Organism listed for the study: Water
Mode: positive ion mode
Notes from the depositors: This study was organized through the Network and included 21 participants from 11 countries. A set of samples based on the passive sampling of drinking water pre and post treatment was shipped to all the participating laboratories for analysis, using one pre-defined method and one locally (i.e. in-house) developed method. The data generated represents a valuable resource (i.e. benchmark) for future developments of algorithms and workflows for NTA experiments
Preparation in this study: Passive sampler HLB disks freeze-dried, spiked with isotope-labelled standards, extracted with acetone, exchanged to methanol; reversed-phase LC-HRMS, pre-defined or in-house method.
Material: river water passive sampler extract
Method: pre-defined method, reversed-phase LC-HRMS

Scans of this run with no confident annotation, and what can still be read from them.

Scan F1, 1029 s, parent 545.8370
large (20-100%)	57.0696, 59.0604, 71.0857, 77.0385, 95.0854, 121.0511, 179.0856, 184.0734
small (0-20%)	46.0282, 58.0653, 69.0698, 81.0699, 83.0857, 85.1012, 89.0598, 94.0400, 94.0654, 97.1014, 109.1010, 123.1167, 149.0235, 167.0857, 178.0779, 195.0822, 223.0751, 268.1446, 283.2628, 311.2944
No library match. No confident formula. Low-mass fragments fit 95.0854 C7H11+, 77.0385 C6H5+, 71.0857 C5H11+, 59.0604 C2H7N2+, 57.0696 C4H9+.

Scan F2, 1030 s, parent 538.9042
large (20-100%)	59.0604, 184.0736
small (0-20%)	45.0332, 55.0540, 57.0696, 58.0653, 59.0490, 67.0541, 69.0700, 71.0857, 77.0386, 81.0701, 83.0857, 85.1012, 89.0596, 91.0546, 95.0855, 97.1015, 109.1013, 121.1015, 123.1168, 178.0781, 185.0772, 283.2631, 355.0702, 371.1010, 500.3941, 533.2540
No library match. No confident formula. Low-mass fragments fit 95.0855 C7H11+, 77.0386 C6H5+, 71.0857 C5H11+, 59.0604 C2H7N2+, 57.0696 C4H9+.

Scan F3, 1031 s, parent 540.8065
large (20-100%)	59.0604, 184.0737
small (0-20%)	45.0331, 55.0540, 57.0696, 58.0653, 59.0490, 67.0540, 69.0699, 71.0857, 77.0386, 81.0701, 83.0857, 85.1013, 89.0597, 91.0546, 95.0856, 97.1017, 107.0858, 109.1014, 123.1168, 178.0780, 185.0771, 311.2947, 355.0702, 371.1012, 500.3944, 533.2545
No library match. No confident formula. Low-mass fragments fit 95.0856 C7H11+, 81.0701 C6H9+, 71.0857 C5H11+, 59.0604 C2H7N2+, 57.0696 C4H9+.

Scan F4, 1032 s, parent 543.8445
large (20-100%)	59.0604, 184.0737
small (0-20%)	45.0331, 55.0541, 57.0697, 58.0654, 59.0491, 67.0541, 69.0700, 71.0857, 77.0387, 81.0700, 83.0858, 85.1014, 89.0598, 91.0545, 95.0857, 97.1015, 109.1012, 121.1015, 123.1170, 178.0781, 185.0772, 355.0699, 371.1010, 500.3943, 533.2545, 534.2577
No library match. No confident formula. Low-mass fragments fit 95.0857 C7H11+, 81.0700 C6H9+, 77.0387 C6H5+, 59.0604 C2H7N2+, 57.0697 C4H9+.

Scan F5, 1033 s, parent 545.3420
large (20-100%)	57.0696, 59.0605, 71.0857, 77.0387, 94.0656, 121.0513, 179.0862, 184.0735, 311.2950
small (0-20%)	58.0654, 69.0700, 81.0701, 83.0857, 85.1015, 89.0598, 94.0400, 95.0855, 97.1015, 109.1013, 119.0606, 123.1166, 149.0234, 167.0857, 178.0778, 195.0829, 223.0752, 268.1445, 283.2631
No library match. No confident formula. Low-mass fragments fit 94.0656 C6H8N+, 77.0387 C6H5+, 71.0857 C5H11+, 59.0605 C2H7N2+, 57.0696 C4H9+.

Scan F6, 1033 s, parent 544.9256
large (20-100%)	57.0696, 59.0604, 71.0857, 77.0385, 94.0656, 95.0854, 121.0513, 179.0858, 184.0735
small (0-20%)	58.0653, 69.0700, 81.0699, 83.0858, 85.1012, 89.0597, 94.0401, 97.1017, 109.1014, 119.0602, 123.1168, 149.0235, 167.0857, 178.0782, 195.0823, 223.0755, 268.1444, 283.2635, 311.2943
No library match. No confident formula. Low-mass fragments fit 95.0854 C7H11+, 77.0385 C6H5+, 71.0857 C5H11+, 59.0604 C2H7N2+, 57.0696 C4H9+.

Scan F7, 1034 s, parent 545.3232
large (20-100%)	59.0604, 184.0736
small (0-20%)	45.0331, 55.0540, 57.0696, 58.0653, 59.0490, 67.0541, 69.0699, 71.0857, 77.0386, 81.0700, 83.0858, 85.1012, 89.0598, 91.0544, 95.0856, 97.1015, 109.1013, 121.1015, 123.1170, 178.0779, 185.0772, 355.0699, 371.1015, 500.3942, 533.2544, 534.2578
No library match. No confident formula. Low-mass fragments fit 95.0856 C7H11+, 81.0700 C6H9+, 77.0386 C6H5+, 59.0604 C2H7N2+, 57.0696 C4H9+.

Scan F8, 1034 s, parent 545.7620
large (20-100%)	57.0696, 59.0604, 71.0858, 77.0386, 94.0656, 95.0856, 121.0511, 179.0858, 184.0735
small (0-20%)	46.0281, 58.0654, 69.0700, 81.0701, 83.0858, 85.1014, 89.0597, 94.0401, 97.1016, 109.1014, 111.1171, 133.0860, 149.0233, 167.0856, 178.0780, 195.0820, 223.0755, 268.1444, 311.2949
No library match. No confident formula. Low-mass fragments fit 95.0856 C7H11+, 77.0386 C6H5+, 71.0858 C5H11+, 59.0604 C2H7N2+, 57.0696 C4H9+.
